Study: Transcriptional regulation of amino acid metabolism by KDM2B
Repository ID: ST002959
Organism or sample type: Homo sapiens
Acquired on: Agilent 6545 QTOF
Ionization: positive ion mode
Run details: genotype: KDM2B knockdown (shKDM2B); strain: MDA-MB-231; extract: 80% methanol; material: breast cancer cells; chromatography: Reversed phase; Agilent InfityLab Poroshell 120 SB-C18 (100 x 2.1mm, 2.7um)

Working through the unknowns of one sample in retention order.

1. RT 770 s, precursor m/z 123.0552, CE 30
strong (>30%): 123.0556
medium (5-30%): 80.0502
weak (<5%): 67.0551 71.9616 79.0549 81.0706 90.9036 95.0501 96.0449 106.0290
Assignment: [M+H]+ of C6H6N2O; probably Nicotinamide, NC(=O)c1cccnc1 or a near isomer. Likely class: Pyridines and derivatives.
Possible structures for C6H6N2O [M+H]+ (probability): Nicotinamide, NC(=O)c1cccnc1: 43% | Isonicotinamide, NC(=O)c1ccncc1: 5% | not listed: 52%
Fragment ions: 123.0556 = precursor | 106.0290 = C6H4NO+ | 96.0449 = C5H6NO+ | 80.0502 = C5H6N+ | 67.0551 = C5H7+

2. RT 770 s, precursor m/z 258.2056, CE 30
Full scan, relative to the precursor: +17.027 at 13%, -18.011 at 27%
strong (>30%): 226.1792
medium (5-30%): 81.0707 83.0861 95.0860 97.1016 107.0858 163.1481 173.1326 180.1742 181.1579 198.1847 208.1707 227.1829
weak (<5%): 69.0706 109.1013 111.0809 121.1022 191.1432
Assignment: The ion is C14H28NO3+.

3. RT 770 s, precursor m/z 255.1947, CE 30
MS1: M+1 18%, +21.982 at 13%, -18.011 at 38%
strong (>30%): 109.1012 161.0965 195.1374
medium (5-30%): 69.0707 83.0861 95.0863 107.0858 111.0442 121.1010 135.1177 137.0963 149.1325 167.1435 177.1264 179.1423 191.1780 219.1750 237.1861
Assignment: Ion C15H27O3+, likely [M+H]+ of C15H26O3; structure open.
Fragment ions: 237.1861 = C15H25O2+ | 219.1750 = C15H23O+ | 167.1435 = C11H19O+ | 149.1325 = C11H17+ | 137.0963 = C9H13O+ | 135.1177 = C10H15+ | 121.1010 = C9H13+ | 111.0442 = C6H7O2+ | 109.1012 = C8H13+ | 107.0858 = C8H11+ | 95.0863 = C7H11+ | 83.0861 = C6H11+ | 69.0707 = C5H9+

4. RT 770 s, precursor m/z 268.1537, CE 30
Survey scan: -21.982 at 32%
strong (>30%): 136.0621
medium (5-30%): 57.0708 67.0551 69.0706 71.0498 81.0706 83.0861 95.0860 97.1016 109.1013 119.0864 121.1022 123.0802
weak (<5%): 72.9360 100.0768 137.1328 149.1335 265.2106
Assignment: Best ion formula, uncertain: C14H22NO4+.
Fragment ions: 149.1335 = C11H17+ | 123.0802 = C8H11O+ | 121.1022 = C9H13+ | 119.0864 = C9H11+ | 109.1013 = C8H13+ | 97.1016 = C7H13+ | 95.0860 = C7H11+ | 83.0861 = C6H11+ | 81.0706 = C6H9+ | 71.0498 = C4H7O+ | 69.0706 = C5H9+ | 67.0551 = C5H7+ | 57.0708 = C4H9+

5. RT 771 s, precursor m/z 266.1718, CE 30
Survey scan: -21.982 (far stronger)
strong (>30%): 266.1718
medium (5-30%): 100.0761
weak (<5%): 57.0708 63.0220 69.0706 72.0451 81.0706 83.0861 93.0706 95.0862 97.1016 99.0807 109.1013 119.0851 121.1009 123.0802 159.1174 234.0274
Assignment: By mass alone: 109.1013 C8H13+, 100.0761 C5H10NO+, 99.0807 C6H11O+, 97.1016 C7H13+, 95.0862 C7H11+, 83.0861 C6H11+, 81.0706 C6H9+, 72.0451 C3H6NO+, 69.0706 C5H9+. Candidate ion formulas, none certain: C13H25NNaO3+, score 0.10.

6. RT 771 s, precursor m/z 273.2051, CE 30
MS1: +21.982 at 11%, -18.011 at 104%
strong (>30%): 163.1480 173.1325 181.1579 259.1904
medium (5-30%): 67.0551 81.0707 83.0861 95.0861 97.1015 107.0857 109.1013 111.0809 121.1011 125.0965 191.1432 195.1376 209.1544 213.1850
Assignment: Ion C15H29O4+, likely [M+H]+ of C15H28O4; structure open. Likely class: Fatty Acyls.
Possible structures for C15H28O4 [M+H]+ (probability): Dimethyl brassylate, COC(=O)CCCCCCCCCCCC(=O)OC: 15% | not listed: 85%
Fragment ions: 259.1904 = C14H27O4+ | 213.1850 = C13H25O2+ | 209.1544 = C13H21O2+ | 195.1376 = C12H19O2+ | 191.1432 = C13H19O+ | 173.1325 = C13H17+ | 163.1480 = C12H19+ | 125.0965 = C8H13O+ | 121.1011 = C9H13+ | 111.0809 = C7H11O+ | 109.1013 = C8H13+ | 107.0857 = C8H11+ | 97.1015 = C7H13+ | 95.0861 = C7H11+ | 83.0861 = C6H11+ | 81.0707 = C6H9+ | 67.0551 = C5H7+

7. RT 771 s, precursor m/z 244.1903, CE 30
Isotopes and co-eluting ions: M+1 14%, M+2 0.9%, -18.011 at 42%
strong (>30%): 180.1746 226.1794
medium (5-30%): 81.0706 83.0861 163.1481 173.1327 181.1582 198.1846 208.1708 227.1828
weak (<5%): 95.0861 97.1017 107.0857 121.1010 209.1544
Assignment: Ion C13H26NO3+, likely [M+H]+ of C13H25NO3; structure open.

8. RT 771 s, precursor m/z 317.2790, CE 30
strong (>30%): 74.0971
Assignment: Best ion formula, uncertain: C17H37N2O3+.
Fragment ions: 74.0971 = C4H12N+

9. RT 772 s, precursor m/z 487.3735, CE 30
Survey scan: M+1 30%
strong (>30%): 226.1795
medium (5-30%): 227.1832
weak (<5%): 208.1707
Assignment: The ion is C26H51N2O6+. Another ion of the same compound would help confirm this.

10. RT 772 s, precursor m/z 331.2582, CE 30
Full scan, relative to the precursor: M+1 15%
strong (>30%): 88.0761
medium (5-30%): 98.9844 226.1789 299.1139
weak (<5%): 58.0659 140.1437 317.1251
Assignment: By mass alone: 88.0761 C4H10NO+. Candidate ion formulas, none certain: C17H35N2O4+, score 0.48.

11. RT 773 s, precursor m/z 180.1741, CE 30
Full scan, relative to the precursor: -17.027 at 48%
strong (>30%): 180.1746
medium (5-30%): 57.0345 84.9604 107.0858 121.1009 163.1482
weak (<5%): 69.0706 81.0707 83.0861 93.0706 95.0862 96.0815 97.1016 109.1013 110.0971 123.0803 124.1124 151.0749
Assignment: The ion is C12H22N+. May be an in-source fragment.
Fragment ions: 180.1746 = precursor | 163.1482 = C12H19+ | 124.1124 = C8H14N+ | 121.1009 = C9H13+ | 110.0971 = C7H12N+ | 109.1013 = C8H13+ | 107.0858 = C8H11+ | 97.1016 = C7H13+ | 96.0815 = C6H10N+ | 95.0862 = C7H11+ | 93.0706 = C7H9+ | 83.0861 = C6H11+ | 81.0707 = C6H9+ | 69.0706 = C5H9+

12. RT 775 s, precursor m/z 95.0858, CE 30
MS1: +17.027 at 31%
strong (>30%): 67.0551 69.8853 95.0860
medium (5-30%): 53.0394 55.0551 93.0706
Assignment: Neutral losses: C2H4 to 67.0551, C3H6 to 53.0394. By mass alone: 93.0706 C7H9+.

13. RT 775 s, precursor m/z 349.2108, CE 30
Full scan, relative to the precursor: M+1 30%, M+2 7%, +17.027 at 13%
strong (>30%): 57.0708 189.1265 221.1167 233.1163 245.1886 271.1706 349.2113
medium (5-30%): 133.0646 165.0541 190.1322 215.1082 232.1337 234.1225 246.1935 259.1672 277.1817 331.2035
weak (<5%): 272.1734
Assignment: Ion C19H29N2O4+, likely [M+H]+ of C19H28N2O4; structure open.

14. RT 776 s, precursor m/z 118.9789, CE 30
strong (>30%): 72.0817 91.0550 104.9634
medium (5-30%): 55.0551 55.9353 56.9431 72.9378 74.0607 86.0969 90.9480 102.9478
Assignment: Reads as inorganic or metal-containing ion. A better scan would help confirm this.

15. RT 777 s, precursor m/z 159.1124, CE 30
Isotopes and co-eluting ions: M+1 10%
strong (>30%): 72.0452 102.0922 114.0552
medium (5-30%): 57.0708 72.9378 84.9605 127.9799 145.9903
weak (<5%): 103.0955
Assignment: [M+H]+ of C7H14N2O2; best candidate, uncertain: N,N-dimethylmorpholine-4-carboxamide, CN(C)C(=O)N1CCOCC1.
Possible structures for C7H14N2O2 [M+H]+ (probability): N,N-dimethylmorpholine-4-carboxamide, CN(C)C(=O)N1CCOCC1: 55% | not listed: 45%
Fragment ions: 114.0552 = C5H8NO2+ | 102.0922 = C5H12NO+ | 72.0452 = C3H6NO+ | 57.0708 = C4H9+

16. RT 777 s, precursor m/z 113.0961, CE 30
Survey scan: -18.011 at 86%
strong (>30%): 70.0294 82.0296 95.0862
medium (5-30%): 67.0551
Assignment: Best ion formula, uncertain: C7H13O+.

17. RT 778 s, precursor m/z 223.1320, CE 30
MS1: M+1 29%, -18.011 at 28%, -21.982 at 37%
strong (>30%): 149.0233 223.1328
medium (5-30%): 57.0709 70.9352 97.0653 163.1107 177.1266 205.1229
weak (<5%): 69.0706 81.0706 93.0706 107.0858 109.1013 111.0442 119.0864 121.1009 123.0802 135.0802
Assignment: Ion C13H19O3+, likely [M+H]+ of C13H18O3; structure open.

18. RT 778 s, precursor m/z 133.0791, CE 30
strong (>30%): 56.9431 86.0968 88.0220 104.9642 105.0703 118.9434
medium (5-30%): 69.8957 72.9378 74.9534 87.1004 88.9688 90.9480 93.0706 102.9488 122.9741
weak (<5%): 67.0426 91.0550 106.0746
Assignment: Best ion formula, uncertain: C5H13N2S+. Some main peaks are unassigned, so the spectrum may be mixed. The spectrum may be mixed.

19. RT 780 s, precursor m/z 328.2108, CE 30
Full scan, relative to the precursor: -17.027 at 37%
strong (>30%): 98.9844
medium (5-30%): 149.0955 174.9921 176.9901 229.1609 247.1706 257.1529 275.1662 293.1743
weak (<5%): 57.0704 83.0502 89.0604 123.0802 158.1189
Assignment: Best ion formula, uncertain: C17H30NO5+. Some main peaks are unassigned, so the spectrum may be mixed.

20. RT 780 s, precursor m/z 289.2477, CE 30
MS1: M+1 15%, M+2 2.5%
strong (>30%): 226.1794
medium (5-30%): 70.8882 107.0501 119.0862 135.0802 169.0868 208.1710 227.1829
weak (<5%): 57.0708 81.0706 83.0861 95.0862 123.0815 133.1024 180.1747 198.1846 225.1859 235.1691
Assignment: No confident match or formula.

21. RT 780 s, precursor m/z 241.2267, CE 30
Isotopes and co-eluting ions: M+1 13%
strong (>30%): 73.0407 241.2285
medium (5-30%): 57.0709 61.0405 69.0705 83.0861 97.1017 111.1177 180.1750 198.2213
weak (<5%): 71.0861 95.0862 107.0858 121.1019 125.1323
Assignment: Ion C14H29N2O+, likely [M+H]+ of C14H28N2O; structure open.
Possible structures for C14H28N2O [M+H]+ (probability): 4-undecylimidazolidin-2-one, CCCCCCCCCCCC1CNC(=O)N1: 8% | 5,5-dipentyl-1,3-diazinan-2-one, CCCCCC1(CCCCC)CNC(=O)NC1: 7% | 4,5,6-tri(propan-2-yl)-1,3-diazepan-2-one, CC(C)C1CNC(=O)NC(C(C)C)C1C(C)C: 4% | CCCCCC1(CCCCC)CCNC(=O)N1 (in silico): 3% | not listed: 78%
Fragment ions: 241.2285 = precursor | 180.1750 = C12H22N+ | 111.1177 = C8H15+ | 97.1017 = C7H13+ | 83.0861 = C6H11+ | 73.0407 = C2H5N2O+ | 69.0705 = C5H9+ | 57.0709 = C4H9+

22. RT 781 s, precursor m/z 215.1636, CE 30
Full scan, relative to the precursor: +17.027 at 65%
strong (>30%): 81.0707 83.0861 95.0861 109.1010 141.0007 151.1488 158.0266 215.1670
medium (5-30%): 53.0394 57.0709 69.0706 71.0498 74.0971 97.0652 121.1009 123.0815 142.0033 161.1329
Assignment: Ion C12H23O3+, likely [M+H]+ of C12H22O3; structure open.
Fragment ions: 215.1670 = precursor | 161.1329 = C12H17+ | 151.1488 = C11H19+ | 121.1009 = C9H13+ | 109.1010 = C8H13+ | 97.0652 = C6H9O+ | 95.0861 = C7H11+ | 83.0861 = C6H11+ | 81.0707 = C6H9+ | 71.0498 = C4H7O+ | 69.0706 = C5H9+ | 57.0709 = C4H9+ | 53.0394 = C4H5+

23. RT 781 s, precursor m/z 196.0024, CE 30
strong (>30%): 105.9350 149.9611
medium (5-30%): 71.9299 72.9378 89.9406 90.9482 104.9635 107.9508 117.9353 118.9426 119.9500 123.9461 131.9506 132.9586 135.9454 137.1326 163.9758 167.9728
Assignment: Reads as inorganic or metal-containing ion.

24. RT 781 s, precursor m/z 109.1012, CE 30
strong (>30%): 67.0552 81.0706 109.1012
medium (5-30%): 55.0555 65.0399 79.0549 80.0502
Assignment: The ion is C8H13+. A better scan would help confirm this.
Fragment ions: 109.1012 = precursor | 81.0706 = C6H9+ | 79.0549 = C6H7+ | 67.0552 = C5H7+

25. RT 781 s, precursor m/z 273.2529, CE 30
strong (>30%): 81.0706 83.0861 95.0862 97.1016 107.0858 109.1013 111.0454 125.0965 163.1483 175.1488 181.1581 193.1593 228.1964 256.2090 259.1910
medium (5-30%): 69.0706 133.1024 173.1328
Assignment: Neutral losses: C2H7N to 228.1964. By mass alone: 97.1016 C7H13+, 83.0861 C6H11+, 69.0706 C5H9+. Candidate ion formulas, none certain: C15H33N2O2+, score 0.31.
